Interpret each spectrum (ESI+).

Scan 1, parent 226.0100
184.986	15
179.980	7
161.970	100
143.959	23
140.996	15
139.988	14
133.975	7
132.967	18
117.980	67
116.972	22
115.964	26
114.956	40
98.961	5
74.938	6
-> Reads as inorganic or metal-containing ion. Retention 5.9 min.

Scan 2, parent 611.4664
424.366	30
423.362	100	C30H47O+
310.309	6
293.174	6	C17H25O4+
282.277	7
163.112	9	C11H15O+
151.075	11	C9H11O2+
145.101	6	C11H13+
135.117	7	C10H15+
121.101	7	C9H13+
119.086	7	C9H11+
107.085	6	C8H11+
95.086	9	C7H11+
81.070	8	C6H9+
-> Tentative composition C39H63O5+. This spectrum alone may not be enough to confirm it. Retention 5.9 min.

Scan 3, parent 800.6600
602.586	8	C40H76NO2+
282.279	7	C18H36NO+
265.272	17
264.268	100	C18H34N+
252.269	17	C17H34N+
59.050	7	C3H7O+
-> Tentative composition C46H90NO9+. Retention 5.9 min.

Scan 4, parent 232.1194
232.120	39	C11H14N5O+ (precursor)
190.097	5	C10H12N3O+ (CH2N2 lost)
173.031	14
167.962	19
151.070	7
150.066	100	C7H8N3O+ (C4H6N2 lost)
149.071	7	C8H9N2O+ (C3H5N3 lost)
148.087	21	C8H10N3+ (C3H4N2O lost)
130.025	28
123.972	11
107.061	18	C6H7N2+
104.045	6
87.019	5
83.061	39	C4H7N2+
-> C11H14N5O+; most likely C11H13N5O as [M+H]+. No structure assigned. Retention 5.9 min.

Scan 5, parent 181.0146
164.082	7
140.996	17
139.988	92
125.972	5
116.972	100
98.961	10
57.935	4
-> Reads as inorganic or metal-containing ion. Retention 6.0 min.

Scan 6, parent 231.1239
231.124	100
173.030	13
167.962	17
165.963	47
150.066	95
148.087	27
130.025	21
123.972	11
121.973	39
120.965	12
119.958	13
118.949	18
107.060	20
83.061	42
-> Composition C12H15N4O+; not identified further. This scan alone may not settle the call. Retention 6.0 min.

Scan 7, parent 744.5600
584.784	10
415.233	35	C21H35O8+
397.224	33	C21H33O7+
227.128	100	C12H19O4+
189.112	34	C9H17O4+
125.096	57	C8H13O+
121.102	9	C9H13+
97.101	44	C7H13+
89.060	13
85.102	9	C6H13+
83.086	10	C6H11+
71.086	11	C5H11+
59.050	38	C3H7O+
57.070	12	C4H9+
-> Tentative composition C41H78NO10+. Retention 6.0 min.

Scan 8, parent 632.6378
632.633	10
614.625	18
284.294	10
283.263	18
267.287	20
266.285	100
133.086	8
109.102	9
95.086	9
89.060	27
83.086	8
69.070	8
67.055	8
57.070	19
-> Ranked ion formulas (unconfirmed): C42H82NO2+ (83% of fragment height). Assuming C42H82NO2+: main product ions: 614.625 C42H80NO+, 284.294 C18H38NO+, 283.263 C18H35O2+, 266.285 C18H36N+, 109.102 C8H13+, 95.086 C7H11+, 83.086 C6H11+, 69.070 C5H9+, 67.055 C5H7+, 57.070 C4H9+. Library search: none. Retention 6.0 min.

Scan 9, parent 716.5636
536.505	7	C34H66NO3+
519.500	6
518.494	12	C34H64NO2+
506.495	5	C33H64NO2+
282.279	5	C18H36NO+
265.272	18
264.268	100	C18H34N+
252.269	21	C17H34N+
95.086	5	C7H11+
-> Likely the lipid HexCer 34:1;O3 (C40H77NO9, [M+H]+). Retention 6.1 min.

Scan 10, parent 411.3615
411.362	100	C29H47O+ (precursor)
397.699	5
263.980	5
176.999	4
157.102	5	C12H13+
109.101	5	C8H13+
107.086	6	C8H11+
95.085	6	C7H11+
87.044	7
81.070	31	C6H9+
-> C29H47O+; most likely C29H46O as [M+H]+. No structure assigned. Class: Steroids and steroid derivatives. Retention 6.1 min.
Ranked candidates for C29H46O [M+H]+: Stigmasta-3,5-dien-7-one, CCC(CCC(C)C1CCC2C3C(=O)C=C4C=CCCC4(C)C3CCC12C)C(C)C: 53% | Stigmasta-4,6-dien-3-one, CCC(CCC(C)C1CCC2C3C=CC4=CC(=O)CCC4(C)C3CCC12C)C(C)C: 6% | CCC(CCC(C)C1CCC2C3CC(=O)C4=CC=CCC4(C)C3CCC12C)C(C)C: 5% | none of these: 36%

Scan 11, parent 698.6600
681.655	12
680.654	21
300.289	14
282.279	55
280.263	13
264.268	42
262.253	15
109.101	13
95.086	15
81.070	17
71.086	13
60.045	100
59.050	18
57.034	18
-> Fragments with one fitting formula: 109.101 C8H13+, 95.086 C7H11+, 81.070 C6H9+, 71.086 C5H11+, 60.045 C2H6NO+, 59.050 C3H7O+, 57.034 C3H5O+. No confident formula. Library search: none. Retention 6.1 min.

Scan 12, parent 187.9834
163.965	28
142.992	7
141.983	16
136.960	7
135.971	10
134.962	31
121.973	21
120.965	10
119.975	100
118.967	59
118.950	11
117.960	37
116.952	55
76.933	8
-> Reads as inorganic or metal-containing ion. Retention 6.2 min.

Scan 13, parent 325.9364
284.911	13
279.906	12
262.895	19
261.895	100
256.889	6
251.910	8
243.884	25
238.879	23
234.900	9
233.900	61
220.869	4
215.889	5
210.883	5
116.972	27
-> Reads as inorganic or metal-containing ion. Retention 6.2 min.

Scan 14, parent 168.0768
168.077	91	C7H10N3O2+ (precursor)
150.066	100	C7H8N3O+ (H2O lost)
127.968	10
127.061	15
127.050	10	C5H7N2O2+ (C2H3N lost)
126.066	51	C5H8N3O+ (C2H2O lost)
125.972	13
125.091	8
125.082	41
125.071	7	C6H9N2O+ (HNCO lost)
124.087	7	C6H10N3+ (CO2 lost)
102.956	9
85.040	22	C3H5N2O+ (C4H5NO lost)
84.045	6	C4H6NO+ (C3H4N2O lost)
-> C7H10N3O2+; most likely C7H9N3O2 as [M+H]+. No structure assigned. Retention 6.2 min.

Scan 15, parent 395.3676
395.367	100	C29H47+ (precursor)
195.123	16
159.117	51	C12H15+
147.117	31	C11H15+
145.101	67	C11H13+
133.101	34	C10H13+
131.085	30	C10H11+
95.086	32	C7H11+
89.060	37
85.101	16	C6H13+
81.070	61	C6H9+
71.086	37	C5H11+
69.070	28	C5H9+
57.070	41	C4H9+
-> C29H47+; most likely C29H50O2 as [M+H-2H2O]+. No structure assigned. Class: Steroids and steroid derivatives. Retention 6.2 min.

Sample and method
Species: Homo sapiens
Acquired on: Q Exactive
Study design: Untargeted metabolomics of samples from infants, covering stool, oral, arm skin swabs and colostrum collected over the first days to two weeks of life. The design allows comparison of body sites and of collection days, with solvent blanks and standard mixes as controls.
Sample metadata: method: C18 reverse phase, positive ESI, Q Exactive; material: feces; extract: ethanol-water (9:1); time: day 5
Keywords: SEED, untargeted metabolomics, fecal
